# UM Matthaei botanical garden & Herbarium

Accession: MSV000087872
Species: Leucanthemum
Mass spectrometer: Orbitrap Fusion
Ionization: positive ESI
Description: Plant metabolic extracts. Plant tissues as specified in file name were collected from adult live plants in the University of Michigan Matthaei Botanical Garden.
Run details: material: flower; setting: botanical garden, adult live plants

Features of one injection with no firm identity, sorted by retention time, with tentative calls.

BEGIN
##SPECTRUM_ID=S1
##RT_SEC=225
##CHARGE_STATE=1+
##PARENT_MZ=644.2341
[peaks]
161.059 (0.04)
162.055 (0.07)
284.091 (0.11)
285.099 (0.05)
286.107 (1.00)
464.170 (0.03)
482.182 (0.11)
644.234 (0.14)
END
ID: Losses from the precursor: C6H10O5 to 482.182. Candidate ion formulas, none certain: C32H38NO13+ (score 0.20, explains 93%).

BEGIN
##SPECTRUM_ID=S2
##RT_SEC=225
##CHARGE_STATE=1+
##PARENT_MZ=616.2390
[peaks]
152.056 (0.04) = C4H10NO5+
175.871 (0.03)
321.111 (0.07) = C20H17O4+
424.173 (0.09) = C21H28O9+•
436.174 (0.63)
454.183 (0.30) = C22H30O10+•
586.228 (0.06) = C30H36NO11+ (CH2O lost)
598.228 (0.10) = C31H36NO11+ (H2O lost)
616.237 (1.00) = precursor
END
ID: Best ion formula, uncertain: C31H38NO12+.

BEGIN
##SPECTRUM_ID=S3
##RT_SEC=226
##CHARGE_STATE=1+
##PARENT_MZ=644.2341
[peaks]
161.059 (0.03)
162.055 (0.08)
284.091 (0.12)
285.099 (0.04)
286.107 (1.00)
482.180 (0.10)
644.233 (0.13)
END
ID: Losses from the precursor: C6H10O5 to 482.180. Candidate ion formulas, none certain: C32H38NO13+ (score 0.19, explains 100%).

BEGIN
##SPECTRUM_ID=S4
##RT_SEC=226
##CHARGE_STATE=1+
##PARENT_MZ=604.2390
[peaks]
315.937 (0.03)
321.110 (0.04) = C20H17O4+
334.862 (0.07)
334.902 (0.08)
412.173 (0.12)
424.174 (0.86) = C24H26NO6+
442.185 (0.21) = C24H28NO7+
456.930 (0.04)
574.227 (0.08) = C29H36NO11+ (CH2O lost)
586.229 (0.09) = C30H36NO11+ (H2O lost)
604.238 (1.00) = precursor
END
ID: Best ion formula, uncertain: C30H38NO12+.

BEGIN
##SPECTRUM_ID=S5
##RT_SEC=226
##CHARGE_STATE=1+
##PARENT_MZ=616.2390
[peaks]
70.066 (0.02)
82.918 (0.02)
289.085 (0.04) = C19H13O3+
297.112 (0.02)
321.110 (0.10) = C20H17O4+
323.127 (0.03) = C20H19O4+
334.847 (0.03)
334.889 (0.04)
392.185 (0.05) = C24H26NO4+
424.174 (0.10)
436.175 (0.59) = C25H26NO6+
454.185 (0.24) = C25H28NO7+
586.228 (0.04) = C30H36NO11+ (CH2O lost)
598.224 (0.06)
616.237 (1.00) = precursor
END
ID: Best ion formula, uncertain: C31H38NO12+.

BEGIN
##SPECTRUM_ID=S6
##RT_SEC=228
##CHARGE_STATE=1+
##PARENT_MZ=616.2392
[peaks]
82.922 (0.05)
167.057 (0.03)
267.948 (0.03)
289.087 (0.04) = C19H13O3+
321.113 (0.10) = C20H17O4+
334.866 (0.11)
392.181 (0.03)
424.174 (0.06)
436.175 (0.54) = C25H26NO6+
454.186 (0.16) = C25H28NO7+
598.226 (0.07) = C31H36NO11+ (H2O lost)
616.237 (1.00) = precursor
END
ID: Best ion formula, uncertain: C31H38NO12+.

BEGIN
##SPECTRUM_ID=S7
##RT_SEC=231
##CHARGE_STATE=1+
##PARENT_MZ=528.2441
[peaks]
104.135 (0.04)
140.068 (0.07)
161.059 (0.30) = C10H9O2+
190.993 (0.04)
198.935 (0.03)
203.071 (0.04)
235.097 (0.09) = C13H15O4+
246.149 (0.09) = C15H20NO2+
292.154 (0.70) = C16H22NO4+
334.845 (0.16)
355.029 (0.04)
366.190 (1.00) = C19H28NO6+
422.970 (0.05)
424.894 (0.04)
528.243 (0.93) = precursor
END
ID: Ion C25H38NO11+, likely [M+H]+ of C25H37NO11; structure open. A better scan would help confirm this.
Candidates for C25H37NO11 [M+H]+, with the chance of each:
0.10 C=CC1C(OC2OC(CO)C(O)C(O)C2O)OC=C(C(=O)OC)C1C=CC1CCCN1CCCC(=O)O (in silico)
0.90 not listed

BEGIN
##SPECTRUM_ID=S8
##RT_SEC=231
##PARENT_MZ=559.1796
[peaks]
137.060 (0.03) = C8H9O2+
151.076 (0.04) = C9H11O2+
161.059 (0.02) = C10H9O2+
163.075 (0.03) = C10H11O2+
164.079 (0.02)
189.091 (0.03) = C12H13O2+
190.094 (0.02)
207.101 (0.11) = C12H15O3+
208.105 (0.09)
287.126 (0.04)
288.130 (0.04)
313.143 (0.02)
314.146 (0.05)
331.153 (0.05)
332.157 (0.15)
344.158 (0.02) = C18H25NaO5+•
397.126 (0.06) = C20H22NaO7+
559.178 (1.00) = precursor
END
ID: Best ion formula, uncertain: C26H32NaO12+. A better scan would help confirm this.
Candidates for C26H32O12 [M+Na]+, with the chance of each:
0.06 CC(C)(O)CCc1c(OC2OC(CO)C(O)C(O)C2O)cc(O)c2c1OC(c1ccc(O)cc1)C(O)C2=O
0.04 CC(C)(O)CCc1c(OC2OC(CO)C(O)C(O)C2O)cc2c(c1O)C(=O)C(O)C(c1ccc(O)cc1)O2
0.90 not listed

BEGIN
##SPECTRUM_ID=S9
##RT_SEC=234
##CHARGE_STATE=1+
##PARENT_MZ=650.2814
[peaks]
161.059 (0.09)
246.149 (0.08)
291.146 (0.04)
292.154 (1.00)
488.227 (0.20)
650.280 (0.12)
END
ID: Losses from the precursor: C6H10O5 to 488.227. Candidate ion formulas, none certain: C32H44NO13+ (score 0.26, explains 87%).

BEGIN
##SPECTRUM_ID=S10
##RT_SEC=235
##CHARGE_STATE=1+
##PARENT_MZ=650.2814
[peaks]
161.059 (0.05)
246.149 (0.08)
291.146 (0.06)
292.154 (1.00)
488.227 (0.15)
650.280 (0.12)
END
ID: Losses from the precursor: C6H10O5 to 488.227. Candidate ion formulas, none certain: C32H44NO13+ (score 0.22, explains 100%).

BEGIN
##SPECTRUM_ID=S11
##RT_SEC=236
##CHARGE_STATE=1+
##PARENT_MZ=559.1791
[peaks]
137.060 (0.06) = C8H9O2+
138.063 (0.03)
151.075 (0.05) = C9H11O2+
163.075 (0.03) = C10H11O2+
164.079 (0.03)
181.086 (0.04) = C10H13O3+
189.091 (0.03) = C12H13O2+
190.094 (0.05)
207.101 (0.16) = C12H15O3+
208.104 (0.11)
287.127 (0.03)
288.131 (0.05)
313.143 (0.04)
314.147 (0.05)
331.154 (0.04)
332.157 (0.14)
397.125 (0.07) = C20H22NaO7+
559.178 (1.00) = precursor
END
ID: Best ion formula, uncertain: C26H32NaO12+. A better scan would help confirm this.
Candidates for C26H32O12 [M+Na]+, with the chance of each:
0.07 CC(C)(O)CCc1c(OC2OC(CO)C(O)C(O)C2O)cc(O)c2c1OC(c1ccc(O)cc1)C(O)C2=O
0.04 CC(C)(O)CCc1c(OC2OC(CO)C(O)C(O)C2O)cc2c(c1O)C(=O)C(O)C(c1ccc(O)cc1)O2
0.89 not listed

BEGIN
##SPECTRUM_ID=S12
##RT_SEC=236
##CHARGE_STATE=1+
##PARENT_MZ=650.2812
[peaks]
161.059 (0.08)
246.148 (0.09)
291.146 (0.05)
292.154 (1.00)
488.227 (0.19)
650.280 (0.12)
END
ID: Losses from the precursor: C6H10O5 to 488.227. Candidate ion formulas, none certain: C32H44NO13+ (score 0.33, explains 96%).

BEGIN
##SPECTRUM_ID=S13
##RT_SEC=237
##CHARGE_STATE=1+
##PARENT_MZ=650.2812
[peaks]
161.059 (0.09) = C10H9O2+
163.014 (0.04)
175.144 (0.04)
246.149 (0.06) = C15H20NO2+
291.147 (0.06)
292.154 (1.00) = C16H22NO4+
292.181 (0.04)
319.158 (0.04)
333.051 (0.04)
364.385 (0.04)
470.218 (0.04) = C26H32NO7+
488.228 (0.20) = C26H34NO8+
584.380 (0.04)
595.841 (0.04)
650.281 (0.11) = precursor
END
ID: Best ion formula, uncertain: C32H44NO13+. This ion alone may not settle the call.

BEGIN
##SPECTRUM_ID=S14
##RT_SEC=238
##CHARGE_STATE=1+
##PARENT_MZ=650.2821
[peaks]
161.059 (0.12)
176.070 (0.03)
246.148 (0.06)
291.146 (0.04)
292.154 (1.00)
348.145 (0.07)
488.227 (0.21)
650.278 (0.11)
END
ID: Losses from the precursor: C6H10O5 to 488.227. Candidate ion formulas, none certain: C32H44NO13+ (score 0.24, explains 76%); C27H49NNaO13S+ (score 0.16, explains 78%).

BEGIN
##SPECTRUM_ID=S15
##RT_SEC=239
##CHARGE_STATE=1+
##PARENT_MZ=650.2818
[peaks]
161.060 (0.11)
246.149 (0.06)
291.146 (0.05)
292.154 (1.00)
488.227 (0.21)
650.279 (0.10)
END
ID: Losses from the precursor: C6H10O5 to 488.227. Candidate ion formulas, none certain: C32H44NO13+ (score 0.23, explains 100%).

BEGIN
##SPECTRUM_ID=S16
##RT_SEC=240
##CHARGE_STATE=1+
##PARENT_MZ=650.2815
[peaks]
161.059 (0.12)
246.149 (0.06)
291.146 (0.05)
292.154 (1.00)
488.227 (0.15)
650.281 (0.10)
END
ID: Losses from the precursor: C6H10O5 to 488.227. Candidate ion formulas, none certain: C32H44NO13+ (score 0.31, explains 90%).

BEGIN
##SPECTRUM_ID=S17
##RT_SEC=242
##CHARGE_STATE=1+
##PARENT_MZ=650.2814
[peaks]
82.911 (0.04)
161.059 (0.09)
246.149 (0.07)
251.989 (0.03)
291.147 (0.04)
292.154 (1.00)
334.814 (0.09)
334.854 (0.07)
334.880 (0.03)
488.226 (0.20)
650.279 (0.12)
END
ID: Losses from the precursor: C6H10O5 to 488.226. Candidate ion formulas, none certain: C32H44NO13+ (score 0.17, explains 73%).

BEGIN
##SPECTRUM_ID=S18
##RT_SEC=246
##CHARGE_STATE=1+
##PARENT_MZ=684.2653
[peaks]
161.060 (0.10) = C10H9O2+
280.132 (0.05)
325.131 (0.05)
326.138 (1.00)
522.212 (0.16)
684.263 (0.09) = precursor
END
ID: Ion C33H43NNaO13+, likely [M+Na]+ of C33H43NO13; structure open. This ion alone may not settle the call.

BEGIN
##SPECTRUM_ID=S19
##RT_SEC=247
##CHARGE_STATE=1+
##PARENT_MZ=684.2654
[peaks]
161.060 (0.12) = C10H9O2+
280.133 (0.04)
325.130 (0.05) = C16H21O7+
326.138 (1.00)
522.212 (0.18)
684.262 (0.07) = precursor
END
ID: Ion C33H43NNaO13+, likely [M+Na]+ of C33H43NO13; structure open. This ion alone may not settle the call.

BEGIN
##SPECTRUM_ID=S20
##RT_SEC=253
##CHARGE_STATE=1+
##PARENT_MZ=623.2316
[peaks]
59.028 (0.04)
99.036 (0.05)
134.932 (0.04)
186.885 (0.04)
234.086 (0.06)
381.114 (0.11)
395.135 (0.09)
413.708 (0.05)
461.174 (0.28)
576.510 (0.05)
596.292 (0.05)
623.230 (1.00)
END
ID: Best ion formula, uncertain: C28H40NaO14+.

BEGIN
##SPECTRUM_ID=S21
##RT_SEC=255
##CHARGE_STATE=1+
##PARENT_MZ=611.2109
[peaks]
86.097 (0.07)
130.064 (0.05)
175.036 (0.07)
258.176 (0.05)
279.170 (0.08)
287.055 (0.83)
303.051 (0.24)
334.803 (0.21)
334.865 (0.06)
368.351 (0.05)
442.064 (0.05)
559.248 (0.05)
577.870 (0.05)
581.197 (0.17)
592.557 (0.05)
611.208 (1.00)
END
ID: Losses from the precursor: CH2O to 581.197. Small ions: 86.097 C5H12N+. Candidate ion formulas, none certain: C27H35N2O14+ (score 0.09, explains 63%).

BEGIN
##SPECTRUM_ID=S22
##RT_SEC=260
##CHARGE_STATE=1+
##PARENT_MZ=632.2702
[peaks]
82.920 (0.04)
246.961 (0.03)
289.086 (0.13) = C19H13O3+
309.111 (0.06) = C19H17O4+
321.112 (0.39) = C20H17O4+
334.805 (0.06)
334.838 (0.07)
339.121 (0.04) = C20H19O5+
367.713 (0.03)
400.304 (0.03)
440.207 (0.13) = C25H30NO6+
452.206 (0.83) = C26H30NO6+
453.371 (0.04)
470.216 (0.29) = C26H32NO7+
552.693 (0.03)
602.259 (0.07) = C31H40NO11+ (CH2O lost)
614.258 (0.08) = C32H40NO11+ (H2O lost)
632.269 (1.00) = precursor
END
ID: Ion C32H42NO12+, likely [M+H]+ of C32H41NO12; structure open.

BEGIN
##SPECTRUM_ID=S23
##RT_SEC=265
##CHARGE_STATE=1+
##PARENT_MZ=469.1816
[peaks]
81.034 (0.27) = C5H5O+
109.029 (0.10) = C6H5O2+
127.039 (0.10) = C6H7O3+
191.081 (0.82) = C10H11N2O2+
203.081 (0.07) = C11H11N2O2+
271.108 (0.08) = C15H15N2O3+
289.118 (0.26) = C15H17N2O4+
307.128 (1.00) = C15H19N2O5+
325.139 (0.89) = C15H21N2O6+
331.128 (0.16) = C17H19N2O5+
349.139 (0.36) = C17H21N2O6+
369.030 (0.06)
389.171 (0.10) = C20H25N2O6+ (CH4O4 lost)
397.138 (0.19) = C21H21N2O6+ (H8O4 lost)
415.149 (0.25) = C21H23N2O7+ (3 H2O lost)
433.159 (0.38) = C21H25N2O8+ (2 H2O lost)
451.171 (0.28) = C21H27N2O9+ (H2O lost)
456.278 (0.05)
END
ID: Best ion formula, uncertain: C21H29N2O10+.

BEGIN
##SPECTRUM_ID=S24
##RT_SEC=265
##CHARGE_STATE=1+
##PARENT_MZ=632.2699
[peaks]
62.038 (0.02)
140.023 (0.03)
230.835 (0.03)
289.086 (0.11) = C19H13O3+
309.112 (0.09) = C19H17O4+
321.111 (0.45) = C20H17O4+
389.919 (0.03)
440.206 (0.18) = C25H30NO6+
452.206 (0.71) = C26H30NO6+
452.270 (0.04)
470.216 (0.24)
602.258 (0.07) = C31H40NO11+ (CH2O lost)
614.258 (0.10) = C32H40NO11+ (H2O lost)
615.821 (0.03)
632.269 (1.00) = precursor
END
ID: Ion C32H42NO12+, likely [M+H]+ of C32H41NO12; structure open.

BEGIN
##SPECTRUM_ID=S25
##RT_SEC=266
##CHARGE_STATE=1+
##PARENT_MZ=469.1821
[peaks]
81.034 (0.14) = C5H5O+
83.050 (0.06) = C5H7O+
99.044 (0.05) = C5H7O2+
109.028 (0.07) = C6H5O2+
127.039 (0.04)
191.081 (0.57) = C10H11N2O2+
271.107 (0.04)
289.118 (0.20) = C15H17N2O4+
307.128 (1.00) = C15H19N2O5+
325.139 (0.87) = C15H21N2O6+
331.128 (0.20) = C17H19N2O5+
349.139 (0.15) = C17H21N2O6+
371.160 (0.05) = C20H23N2O5+ (CH6O5 lost)
389.171 (0.09) = C20H25N2O6+ (CH4O4 lost)
397.139 (0.16) = C21H21N2O6+ (H8O4 lost)
415.149 (0.25) = C21H23N2O7+ (3 H2O lost)
433.160 (0.26) = C21H25N2O8+ (2 H2O lost)
451.170 (0.24) = C21H27N2O9+ (H2O lost)
END
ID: Best ion formula, uncertain: C21H29N2O10+.
